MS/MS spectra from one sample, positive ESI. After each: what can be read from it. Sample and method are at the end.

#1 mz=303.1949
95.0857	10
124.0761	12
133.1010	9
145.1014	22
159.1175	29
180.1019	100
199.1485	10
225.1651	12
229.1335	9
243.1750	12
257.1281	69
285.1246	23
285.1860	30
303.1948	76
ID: Ion formula C19H27O3+; adduct and structure open. A better scan would help confirm this. Much of the strong signal is not assigned to this ion. Elutes at 215 s.

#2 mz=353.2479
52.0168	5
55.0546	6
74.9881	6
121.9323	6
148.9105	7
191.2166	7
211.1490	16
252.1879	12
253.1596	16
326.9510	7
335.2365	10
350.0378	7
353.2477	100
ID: Best ion formula, uncertain: C24H33O2+. Elutes at 215 s.
Peak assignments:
  55.0546 C4H7+
  211.1490 C16H19+
  252.1879 C19H24+•
  253.1596 C18H21O+
  335.2365 C24H31O+ loss of H2O
  353.2477 C24H33O2+ precursor
Possible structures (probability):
  3-oxochola-4,6-dien-24-oate, CC(CCC(=O)O)C1CCC2C3C=CC4=CC(=O)CCC4(C)C3CCC12C as [M+H-H2O]+ 0.12
  C=CC1CC2=CC(=O)CCC2C2CCC3(CC)C(CCC34C=CCO4)C12 as [M+H]+ 0.04
  something else 0.84

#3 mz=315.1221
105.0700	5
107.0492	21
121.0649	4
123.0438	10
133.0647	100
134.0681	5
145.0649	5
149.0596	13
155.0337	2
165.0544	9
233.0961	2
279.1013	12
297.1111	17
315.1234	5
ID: Tentatively 6-Hydroxyenterolactone, O=C1OCC(Cc2cccc(O)c2)C1Cc1cc(O)ccc1O or a related isomer (C18H18O5, [M+H]+). Likely class: Furanoid lignans. Elutes at 216 s.
Peak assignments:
  105.0700 C8H9+
  107.0492 C7H7O+
  121.0649 C8H9O+
  123.0438 C7H7O2+
  133.0647 C9H9O+
  145.0649 C10H9O+
  149.0596 C9H9O2+
  165.0544 C9H9O3+
  279.1013 C18H15O3+ loss of 2 H2O
  297.1111 C18H17O4+ loss of H2O
  315.1234 C18H19O5+ precursor
Possible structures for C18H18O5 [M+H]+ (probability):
  5-Hydroxyenterolactone, O=C1OCC(Cc2cccc(O)c2)C1Cc1cc(O)cc(O)c1 0.26
  4'-Hydroxyenterolactone, O=C1OCC(Cc2ccc(O)c(O)c2)C1Cc1cccc(O)c1 0.10
  4-Hydroxyenterolactone, O=C1OCC(Cc2cccc(O)c2)C1Cc1ccc(O)c(O)c1 0.08
  6'-Hydroxyenterolactone, O=C1OCC(Cc2cc(O)ccc2O)C1Cc1cccc(O)c1 0.04
  6-Hydroxyenterolactone, O=C1OCC(Cc2cccc(O)c2)C1Cc1cc(O)ccc1O 0.04
  something else 0.48

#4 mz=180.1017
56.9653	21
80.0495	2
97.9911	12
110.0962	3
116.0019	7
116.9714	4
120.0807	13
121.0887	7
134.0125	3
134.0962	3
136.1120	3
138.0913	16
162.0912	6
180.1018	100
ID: Ion formula C10H14NO2+; adduct and structure open. Elutes at 218 s.
Peak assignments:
  80.0495 C5H6N+
  110.0962 C7H12N+ loss of C3H2O2
  120.0807 C8H10N+ loss of C2H4O2
  121.0887 C8H11N+•
  134.0962 C9H12N+ loss of CH2O2
  136.1120 C9H14N+ loss of CO2
  138.0913 C8H12NO+ loss of C2H2O
  162.0912 C10H12NO+ loss of H2O
  180.1018 C10H14NO2+ precursor

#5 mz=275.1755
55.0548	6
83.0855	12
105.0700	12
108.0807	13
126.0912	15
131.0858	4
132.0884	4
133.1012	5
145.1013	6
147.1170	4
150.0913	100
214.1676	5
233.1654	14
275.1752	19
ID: Ion C16H23N2O2+, likely [M+H]+ of C16H22N2O2; structure open. Elutes at 220 s.
Peak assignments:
  55.0548 C4H7+
  83.0855 C6H11+
  105.0700 C8H9+
  108.0807 C7H10N+
  126.0912 C7H12NO+
  133.1012 C10H13+
  145.1013 C11H13+
  150.0913 C9H12NO+
  233.1654 C14H21N2O+ loss of C2H2O
  275.1752 C16H23N2O2+ precursor

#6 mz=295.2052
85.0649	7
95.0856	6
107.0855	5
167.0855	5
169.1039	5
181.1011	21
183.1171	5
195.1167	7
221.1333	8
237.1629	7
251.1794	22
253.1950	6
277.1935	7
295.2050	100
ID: Best ion formula, uncertain: C21H27O+. Elutes at 221 s.
Peak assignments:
  85.0649 C5H9O+
  95.0856 C7H11+
  107.0855 C8H11+
  167.0855 C13H11+
  181.1011 C14H13+
  183.1171 C14H15+
  195.1167 C15H15+
  221.1333 C17H17+ loss of C4H10O
  237.1629 C18H21+ loss of C3H6O
  251.1794 C19H23+ loss of C2H4O
  253.1950 C19H25+ loss of C2H2O
  295.2050 C21H27O+ precursor

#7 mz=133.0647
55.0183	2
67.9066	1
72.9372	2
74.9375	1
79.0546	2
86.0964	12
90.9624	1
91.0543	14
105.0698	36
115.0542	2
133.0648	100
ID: Losses from the precursor: CO to 105.0698, C2H2O to 91.0543. Low-mass fragments fit 115.0542 C9H7+, 105.0698 C8H9+, 91.0543 C7H7+, 86.0964 C5H12N+, 79.0546 C6H7+, 55.0183 C3H3O+. Often a marker: 91.0543 (benzyl or tropylium), 86.0964 (leucine or isoleucine immonium); isomers are possible. Elutes at 221 s.

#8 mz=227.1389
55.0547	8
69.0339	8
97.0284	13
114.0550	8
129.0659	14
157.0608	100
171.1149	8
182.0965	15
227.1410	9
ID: [M+H]+ of C11H18N2O3, probably pentobarbital, CCCC(C)C1(CC)C(=O)NC(=O)NC1=O. Elutes at 224 s.
Peak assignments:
  55.0547 C4H7+
  69.0339 C4H5O+
  97.0284 C5H5O2+
  114.0550 C5H8NO2+
  129.0659 C5H9N2O2+ loss of C6H10O
  157.0608 C6H9N2O3+ loss of C5H10
  227.1410 C11H19N2O3+ precursor
Possible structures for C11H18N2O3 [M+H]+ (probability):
  pentobarbital, CCCC(C)C1(CC)C(=O)NC(=O)NC1=O 0.72
  something else 0.28

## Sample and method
Organism: Rattus norvegicus
Instrument: Q Exactive
Sample: method: C18 reverse phase, positive mode, Q Exactive; setting: site MI; material: cecum; extract: 50% MeOH
Dataset: CMI - SEED - Cecum Metabolomics
